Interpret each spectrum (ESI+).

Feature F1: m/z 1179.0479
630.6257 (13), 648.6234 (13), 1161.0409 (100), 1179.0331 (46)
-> Ion C72H140NO10+, likely [M+H]+ of C72H139NO10; structure open. Likely class: Sphingolipids. (p = 0.96). RT 10.9 min.
Ranked candidates for C72H139NO10 [M+H]+: CCCCCCCCCCCCCC=CC(O)C(COC1OC(CO)C(O)C(O)C1OC(=O)CCCCCCCCCCCCCCCCCCCCCCC)NC(=O)C(O)CCCCCCCCCCCCCCCCCCCCCC, p=0.25; something else, p=0.75
Assigned peaks: 1161.0409 C72H138NO9+ (H2O lost)

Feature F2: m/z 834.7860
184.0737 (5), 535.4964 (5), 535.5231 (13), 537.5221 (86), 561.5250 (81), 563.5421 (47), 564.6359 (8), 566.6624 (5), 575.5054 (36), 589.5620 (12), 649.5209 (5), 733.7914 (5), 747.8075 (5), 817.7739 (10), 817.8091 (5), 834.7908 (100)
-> Tentative composition C53H104NO5+. RT 10.8 min.
Assigned peaks: 834.7908 C53H104NO5+ precursor; 563.5421 C37H71O3+; 561.5250 C37H69O3+; 537.5221 C35H69O3+

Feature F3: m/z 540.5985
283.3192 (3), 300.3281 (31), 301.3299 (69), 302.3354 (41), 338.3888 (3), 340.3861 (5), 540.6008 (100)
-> Tentative composition C36H76NO+. The selected precursor is its M+2 isotope peak. RT 10.8 min.

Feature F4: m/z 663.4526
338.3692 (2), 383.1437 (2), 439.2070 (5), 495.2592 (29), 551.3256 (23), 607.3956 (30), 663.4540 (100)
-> Composition C42H64O4P+; not identified further. A better scan would help confirm this. RT 11.3 min.

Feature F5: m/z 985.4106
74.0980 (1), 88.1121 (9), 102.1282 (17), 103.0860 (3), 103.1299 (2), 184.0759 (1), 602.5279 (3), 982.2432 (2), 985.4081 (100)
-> Low-mass fragments fit 103.0860 C4H11N2O+, 102.1282 C6H16N+, 88.1121 C5H14N+. No confident formula. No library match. RT 10.5 min.

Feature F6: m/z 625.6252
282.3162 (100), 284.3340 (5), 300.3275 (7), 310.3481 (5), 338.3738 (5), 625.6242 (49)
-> Candidate ion formulas, none certain: C39H81N2O3+, score 0.50. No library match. RT 9.8 min.

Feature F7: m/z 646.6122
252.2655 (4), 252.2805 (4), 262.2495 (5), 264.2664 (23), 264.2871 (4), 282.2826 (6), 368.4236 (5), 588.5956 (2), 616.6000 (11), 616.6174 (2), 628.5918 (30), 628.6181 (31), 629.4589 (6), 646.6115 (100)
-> Composition C42H80NO3+; not identified further. A better scan would help confirm this. RT 9.7 min.

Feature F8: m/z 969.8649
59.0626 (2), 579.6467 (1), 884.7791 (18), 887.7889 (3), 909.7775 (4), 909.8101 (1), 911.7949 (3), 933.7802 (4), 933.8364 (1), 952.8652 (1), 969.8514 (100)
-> Tentative composition C61H113N2O6+. This ion alone may not settle the call. (p = 0.80). RT 10.7 min.
Assigned peaks: 969.8514 C61H113N2O6+ precursor; 933.8364 C61H109N2O4+ (2 H2O lost); 911.7949 C58H105NO6+•; 909.7775 C58H103NO6+•; 887.7889 C60H103O4+ (CH10N2O2 lost); 579.6467 C40H83O+

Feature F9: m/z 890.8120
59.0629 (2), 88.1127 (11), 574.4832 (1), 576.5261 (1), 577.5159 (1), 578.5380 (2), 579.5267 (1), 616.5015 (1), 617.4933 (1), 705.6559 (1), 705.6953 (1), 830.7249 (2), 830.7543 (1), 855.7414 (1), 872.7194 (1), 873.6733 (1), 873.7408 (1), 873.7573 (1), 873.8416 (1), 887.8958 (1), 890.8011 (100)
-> Composition C56H108NO6+; not identified further. Likely class: Glycerolipids. A better scan would help confirm this. (p = 0.93). RT 10.2 min.

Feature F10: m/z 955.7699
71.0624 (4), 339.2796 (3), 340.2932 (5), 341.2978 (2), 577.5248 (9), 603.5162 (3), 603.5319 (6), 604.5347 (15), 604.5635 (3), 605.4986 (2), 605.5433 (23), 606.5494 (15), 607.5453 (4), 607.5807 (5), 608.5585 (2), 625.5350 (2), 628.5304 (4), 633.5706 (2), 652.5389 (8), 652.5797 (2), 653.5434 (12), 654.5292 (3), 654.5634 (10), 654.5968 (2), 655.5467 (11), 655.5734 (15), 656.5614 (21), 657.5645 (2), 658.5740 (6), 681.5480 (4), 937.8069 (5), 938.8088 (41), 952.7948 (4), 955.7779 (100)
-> Composition C61H104NaO6+; not identified further. This ion alone may not settle the call. RT 10.6 min.

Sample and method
Source: Mus musculus
Time: 16 weeks of age
Strain: C57BL/6
Material: dorsal root ganglia
Treatment: high-fat diet
Study: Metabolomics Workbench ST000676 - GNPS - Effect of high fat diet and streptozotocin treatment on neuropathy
